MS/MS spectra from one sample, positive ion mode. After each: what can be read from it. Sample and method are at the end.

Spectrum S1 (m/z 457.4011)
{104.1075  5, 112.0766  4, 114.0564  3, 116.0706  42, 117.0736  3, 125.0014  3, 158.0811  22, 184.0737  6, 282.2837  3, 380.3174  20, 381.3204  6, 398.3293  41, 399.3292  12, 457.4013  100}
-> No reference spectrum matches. No formula scored well. Fragments with one fitting formula: 116.0706 C5H10NO2+, 112.0766 C6H10NO+, 104.1075 C5H14NO+. Observed at 6.0 min.

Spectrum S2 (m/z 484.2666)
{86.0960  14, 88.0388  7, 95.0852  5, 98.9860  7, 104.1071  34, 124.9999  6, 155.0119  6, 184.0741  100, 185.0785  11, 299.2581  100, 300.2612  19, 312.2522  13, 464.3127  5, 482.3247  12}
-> Fragment formulas: 299.2581 C18H35O3+, 184.0741 C5H15NO4P+. A weak lead: LPS 15:0, C21H42NO9P, [M+H]+. Observed at 6.2 min.

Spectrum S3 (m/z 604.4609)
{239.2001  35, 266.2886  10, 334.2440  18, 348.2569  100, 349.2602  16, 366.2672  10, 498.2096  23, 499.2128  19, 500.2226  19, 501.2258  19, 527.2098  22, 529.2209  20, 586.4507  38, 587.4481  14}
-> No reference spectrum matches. No formula scored well. Mass differences fit H2O to 586.4507. Observed at 8.4 min.

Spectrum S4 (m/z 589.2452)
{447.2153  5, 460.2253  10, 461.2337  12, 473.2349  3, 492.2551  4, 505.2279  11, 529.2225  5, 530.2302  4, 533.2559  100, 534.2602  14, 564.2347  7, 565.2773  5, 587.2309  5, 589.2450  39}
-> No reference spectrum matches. Ranked ion formulas (unconfirmed): C29H42NaO9S+ 0.14. Observed at 8.6 min.

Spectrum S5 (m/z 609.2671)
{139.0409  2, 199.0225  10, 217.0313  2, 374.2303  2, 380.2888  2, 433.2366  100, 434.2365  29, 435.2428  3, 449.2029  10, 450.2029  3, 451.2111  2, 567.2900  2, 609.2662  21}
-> Likely formula C32H42O10 ([M+Na]+, ion C32H42NaO10+). Observed at 6.8 min.

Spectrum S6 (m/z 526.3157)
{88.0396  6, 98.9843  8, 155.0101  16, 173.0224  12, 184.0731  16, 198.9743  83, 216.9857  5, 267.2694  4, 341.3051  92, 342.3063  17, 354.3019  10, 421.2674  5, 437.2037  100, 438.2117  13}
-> Peaks explained: 341.3051 C21H41O3+, 184.0731 C5H15NO4P+. The ion is C24H49NO9P+. Observed at 7.3 min.

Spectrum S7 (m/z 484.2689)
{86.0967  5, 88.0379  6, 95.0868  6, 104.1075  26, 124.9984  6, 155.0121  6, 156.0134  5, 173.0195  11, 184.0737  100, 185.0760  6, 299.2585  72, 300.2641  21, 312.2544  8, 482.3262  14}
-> Main product ions: 312.2544 C18H34NO3+, 299.2585 C18H35O3+, 184.0737 C5H15NO4P+, 104.1075 C5H14NO+, 86.0967 C5H12N+. A weak lead: LPS 15:0, C21H42NO9P, [M+H]+. Observed at 6.1 min.

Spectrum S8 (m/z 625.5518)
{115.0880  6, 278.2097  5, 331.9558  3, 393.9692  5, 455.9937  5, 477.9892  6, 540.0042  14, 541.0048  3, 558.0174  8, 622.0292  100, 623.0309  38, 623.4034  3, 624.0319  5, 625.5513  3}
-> The ion is C37H73N2O5+. Some main peaks are unassigned, so the spectrum may be mixed. Observed at 8.8 min.

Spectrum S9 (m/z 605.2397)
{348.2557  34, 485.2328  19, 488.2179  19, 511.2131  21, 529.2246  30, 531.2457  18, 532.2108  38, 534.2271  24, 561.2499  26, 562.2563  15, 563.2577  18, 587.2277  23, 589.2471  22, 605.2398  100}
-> Fragments: 587.2277 C35H31N4O5+, 561.2499 C34H33N4O4+, 534.2271 C34H32NO5+, 529.2246 C33H29N4O3+. Likely formula C35H32N4O6 ([M+H]+, ion C35H33N4O6+). Observed at 7.9 min.

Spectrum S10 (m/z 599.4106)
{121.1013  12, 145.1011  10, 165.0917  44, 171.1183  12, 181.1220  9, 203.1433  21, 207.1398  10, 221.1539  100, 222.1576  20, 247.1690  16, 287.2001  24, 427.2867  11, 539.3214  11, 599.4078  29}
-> Peaks explained: 287.2001 C19H27O2+, 247.1690 C16H23O2+, 221.1539 C14H21O2+, 203.1433 C14H19O+, 165.0917 C10H13O2+, 121.1013 C9H13+. Ion formula probably C40H55O4+. Class: Prenol lipids. Observed at 6.6 min.

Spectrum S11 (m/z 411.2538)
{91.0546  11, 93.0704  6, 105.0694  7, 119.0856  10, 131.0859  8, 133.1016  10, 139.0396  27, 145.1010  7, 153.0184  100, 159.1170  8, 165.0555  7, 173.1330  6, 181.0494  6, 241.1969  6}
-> Main product ions: 153.0184 C7H5O4+, 139.0396 C7H7O3+. Tentatively CCC=CCC=CCC=CCC=CCC=CCCCC(=O)c1c(O)cc(O)cc1O or a related isomer (C26H34O4, [M+H]+). Observed at 6.8 min.
Candidates, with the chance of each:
- CCC=CCC=CCC=CCC=CCC=CCCCC(=O)c1c(O)cc(O)cc1O as [M+H]+, p=0.48
- CCCC(O)CC=CCC=CCC=CCC=CCCCC(=O)c1c(O)cc(O)cc1O as [M+H-H2O]+, p=0.03
- something else, p=0.49

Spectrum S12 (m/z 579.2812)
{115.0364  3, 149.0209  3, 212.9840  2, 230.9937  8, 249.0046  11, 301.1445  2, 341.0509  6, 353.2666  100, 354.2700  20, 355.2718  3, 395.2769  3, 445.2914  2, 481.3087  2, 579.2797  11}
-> Assigned ions: 353.2666 C19H38NaO4+, 341.0509 C9H18NaO10S+, 249.0046 C6H10NaO7S+. Probably SQMG 16:0, C25H48O11S, as [M+Na]+. Observed at 7.1 min.

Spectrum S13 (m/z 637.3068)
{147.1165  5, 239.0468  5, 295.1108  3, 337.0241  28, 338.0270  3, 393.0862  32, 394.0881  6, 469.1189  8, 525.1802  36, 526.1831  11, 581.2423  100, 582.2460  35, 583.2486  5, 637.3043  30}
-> Fragment formulas: 581.2423 C29H43O8P2+, 525.1802 C25H35O8P2+, 393.0862 C15H23O8P2+, 337.0241 C11H15O8P2+. Ion formula probably C33H51O8P2+. Observed at 8.4 min.
Candidates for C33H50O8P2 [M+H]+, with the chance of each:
- CC(C)(C)c1ccc(OP2(=O)OCC3(CO2)COP(=O)(Oc2ccc(C(C)(C)C)cc2C(C)(C)C)OC3)c(C(C)(C)C)c1, p=0.47
- something else, p=0.53

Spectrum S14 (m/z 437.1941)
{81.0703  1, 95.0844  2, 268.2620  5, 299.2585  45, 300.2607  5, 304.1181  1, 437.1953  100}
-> Ion formula probably C24H30NaO6+. This scan alone may not settle the call. Observed at 6.0 min.

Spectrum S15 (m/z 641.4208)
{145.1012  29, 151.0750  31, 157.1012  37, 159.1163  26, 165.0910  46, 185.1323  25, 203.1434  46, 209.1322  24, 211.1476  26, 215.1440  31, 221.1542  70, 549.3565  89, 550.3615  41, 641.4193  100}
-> Ion formula probably C40H58NaO5+. Another ion of the same compound would help confirm this. Observed at 6.5 min.

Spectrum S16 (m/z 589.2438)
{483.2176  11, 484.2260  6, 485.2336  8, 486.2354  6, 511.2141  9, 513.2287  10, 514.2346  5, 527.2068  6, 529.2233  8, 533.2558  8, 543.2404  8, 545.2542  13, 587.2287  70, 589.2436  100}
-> Fragment formulas: 545.2542 C34H33N4O3+, 543.2404 C34H31N4O3+, 533.2558 C33H33N4O3+, 529.2233 C33H29N4O3+, 513.2287 C33H29N4O2+, 511.2141 C33H27N4O2+. Ion formula probably C35H33N4O5+. Observed at 8.7 min.
Candidates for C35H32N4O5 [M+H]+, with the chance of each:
- C=Cc1c(C)c2cc3nc(c4c5[nH]c(cc6nc(cc1[nH]2)C(C)=C6CC)c(C)c5C(=O)C4C(=O)OC)C(C=CC(=O)O)=C3C, p=0.47
- something else, p=0.53

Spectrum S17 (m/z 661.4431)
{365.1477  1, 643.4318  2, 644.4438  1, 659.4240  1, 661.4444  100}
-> Ion formula probably C40H62NaO6+. This scan alone may not settle the call. Observed at 6.9 min.

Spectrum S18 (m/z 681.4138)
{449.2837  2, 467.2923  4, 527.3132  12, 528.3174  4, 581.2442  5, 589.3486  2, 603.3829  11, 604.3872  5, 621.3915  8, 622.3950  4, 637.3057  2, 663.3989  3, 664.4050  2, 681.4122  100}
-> Assigned ions: 621.3915 C40H54NaO4+, 527.3132 C33H44NaO4+, 467.2923 C31H40NaO2+. Likely Fucoxanthin, CC(=O)OC1CC(C)(C)C(=C=CC(C)=CC=CC(C)=CC=CC=C(C)C=CC=C(C)C(=O)CC23OC2(C)CC(O)CC3(C)C)C(C)(O)C1 (C42H58O6, [M+Na]+). Observed at 8.5 min.
Candidates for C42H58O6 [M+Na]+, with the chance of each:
- Fucoxanthin, CC(=O)OC1CC(C)(C)C(=C=CC(C)=CC=CC(C)=CC=CC=C(C)C=CC=C(C)C(=O)CC23OC2(C)CC(O)CC3(C)C)C(C)(O)C1, p=0.78
- CC(=O)OC1CC(C)(C)C2(C=CC(C)=CC=CC(C)=CC=CC=C(C)C=CC=C(C)C(=O)CC34OC3(C)CC(O)CC4(C)C)OC2(C)C1, p=0.03
- something else, p=0.19

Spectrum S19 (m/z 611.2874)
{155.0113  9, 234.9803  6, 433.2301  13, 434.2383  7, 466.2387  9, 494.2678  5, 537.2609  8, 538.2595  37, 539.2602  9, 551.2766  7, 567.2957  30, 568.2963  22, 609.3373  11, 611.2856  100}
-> Likely formula C35H38N4O6 ([M+H]+, ion C35H39N4O6+). This scan alone may not settle the call. Observed at 6.9 min.

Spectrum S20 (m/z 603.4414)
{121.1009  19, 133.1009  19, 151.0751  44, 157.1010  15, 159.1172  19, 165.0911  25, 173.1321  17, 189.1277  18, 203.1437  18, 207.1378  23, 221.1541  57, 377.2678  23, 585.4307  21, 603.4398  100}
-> Assigned ions: 221.1541 C14H21O2+, 151.0751 C9H11O2+. Ion formula probably C40H59O4+. Observed at 6.9 min.

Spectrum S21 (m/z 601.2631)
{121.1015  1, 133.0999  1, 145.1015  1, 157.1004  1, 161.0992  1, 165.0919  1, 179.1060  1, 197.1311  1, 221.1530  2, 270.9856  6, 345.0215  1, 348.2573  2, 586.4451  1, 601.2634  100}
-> Assigned ions: 345.0215 C14H10NaO9+, 221.1530 C14H21O2+, 165.0919 C10H13O2+, 157.1004 C12H13+, 145.1015 C11H13+, 121.1015 C9H13+. Ion formula probably C30H42NaO11+. Observed at 7.1 min.
Candidates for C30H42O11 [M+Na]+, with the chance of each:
- Decinnamoyltaxinine J, C=C1C(O)CC(OC(C)=O)C2(C)C(OC(C)=O)C(OC(C)=O)C3=C(C)C(OC(C)=O)CC(C(OC(C)=O)C12)C3(C)C, p=0.10
- CC(=O)OC1C2=C(C)CCC(C(OC(C)=O)C3C4(CO4)C(OC(C)=O)CC(OC(C)=O)C3(C)C1OC(C)=O)C2(C)C, p=0.03
- something else, p=0.87

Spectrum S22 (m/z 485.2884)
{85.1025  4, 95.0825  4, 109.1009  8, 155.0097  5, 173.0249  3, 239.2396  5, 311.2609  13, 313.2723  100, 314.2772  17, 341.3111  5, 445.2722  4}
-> Ion formula probably C22H46O9P+. Another ion of the same compound would help confirm this. Observed at 7.2 min.

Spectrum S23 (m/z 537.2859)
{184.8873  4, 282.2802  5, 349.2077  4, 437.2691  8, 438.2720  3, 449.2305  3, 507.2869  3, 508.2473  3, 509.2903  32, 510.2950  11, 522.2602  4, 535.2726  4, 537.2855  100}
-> Peaks explained: 509.2903 C32H37N4O2+, 437.2691 C29H33N4+. Ion formula probably C33H37N4O3+. Observed at 8.3 min.
Candidates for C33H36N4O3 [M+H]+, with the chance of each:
- C=Cc1c2[nH]c(c1C)C=C1NC(=C3CC(=O)OC(=O)c4c3[nH]c(c4C)C=c3[nH]c(c(C)c3CC)=C2)C(CC)C1C, p=0.10
- C=CC1=C(C)C2=CC3=NC(C4C(=O)OC(=O)c5c4[nH]c(c5C)C=c4[nH]c(c(C)c4CC)=CC1=N2)C(CCC)C3C, p=0.07
- C=Cc1c(C)c2cc3nc(c(C)c4nc(cc5[nH]c(cc1[nH]2)c(C)c5CC)C(C)=C4)C(CCC(=O)OC=O)C3C, p=0.05
- something else, p=0.78

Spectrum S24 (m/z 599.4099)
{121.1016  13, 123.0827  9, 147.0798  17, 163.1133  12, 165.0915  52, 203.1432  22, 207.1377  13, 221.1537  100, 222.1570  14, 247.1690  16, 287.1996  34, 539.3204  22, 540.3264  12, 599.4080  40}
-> Main product ions: 247.1690 C16H23O2+, 221.1537 C14H21O2+, 207.1377 C13H19O2+, 203.1432 C14H19O+, 165.0915 C10H13O2+, 147.0798 C10H11O+. Ion formula probably C40H55O4+. Observed at 6.6 min.

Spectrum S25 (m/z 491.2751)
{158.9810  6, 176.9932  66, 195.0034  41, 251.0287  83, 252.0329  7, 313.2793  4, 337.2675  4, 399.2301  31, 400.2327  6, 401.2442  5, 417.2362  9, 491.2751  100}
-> Fragments: 399.2301 C21H36O5P+, 251.0287 C6H13NaO7P+, 195.0034 C3H9NaO6P+, 176.9932 C3H7NaO5P+. A weak lead: LPG O-16:1, C22H45O8P, [M+Na]+. Observed at 7.6 min.

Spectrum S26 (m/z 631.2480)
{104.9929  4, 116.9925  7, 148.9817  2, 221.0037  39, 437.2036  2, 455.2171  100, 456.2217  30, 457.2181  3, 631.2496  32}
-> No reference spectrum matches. Ranked ion formulas (unconfirmed): C29H40N2NaO12+ 0.09. Mass differences fit C6H8O6 to 455.2171. Observed at 6.8 min.

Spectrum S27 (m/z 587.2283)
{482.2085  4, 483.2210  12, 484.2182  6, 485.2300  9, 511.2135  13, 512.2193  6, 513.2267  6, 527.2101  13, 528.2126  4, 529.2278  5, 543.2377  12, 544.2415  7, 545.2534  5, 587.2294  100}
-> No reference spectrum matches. No formula scored well. Mass differences fit CO2 to 543.2377, C2H2O3 to 513.2267. Observed at 7.7 min.

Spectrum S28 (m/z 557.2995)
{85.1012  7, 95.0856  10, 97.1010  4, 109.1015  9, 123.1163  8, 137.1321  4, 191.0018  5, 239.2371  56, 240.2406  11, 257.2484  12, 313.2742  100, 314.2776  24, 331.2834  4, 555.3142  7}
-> Fragment formulas: 313.2742 C19H37O3+, 257.2484 C16H33O2+, 239.2371 C16H31O+, 95.0856 C7H11+. A weak lead: SQMG 16:0, C25H48O11S, [M+H]+. Observed at 7.1 min.

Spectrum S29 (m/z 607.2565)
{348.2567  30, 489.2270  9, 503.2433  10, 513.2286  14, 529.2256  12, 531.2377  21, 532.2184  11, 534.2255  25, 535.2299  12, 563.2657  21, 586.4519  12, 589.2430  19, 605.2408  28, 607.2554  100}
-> Likely formula C35H34N4O6 ([M+H]+, ion C35H35N4O6+). Observed at 7.8 min.

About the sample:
Sample origin: Kyphosus
Instrument: maXis
Preparation in this study: Digesta homogenized in 50% MeOH/H2O (1:20 w/v), extracted at 4 C, dried, reconstituted with sulfadimethoxine internal standard. Kinetex polar C18 column, water/acetonitrile with 0.1% formic acid, Bruker maXis HD qToF, ESI positive, DDA.
Method: polar C18, ESI positive, DDA, maXis HD
Material: gut digesta
Gut section: hindgut
Extract: 50% MeOH/H2O
Data set: Fishgut Samples from Kona June 2019
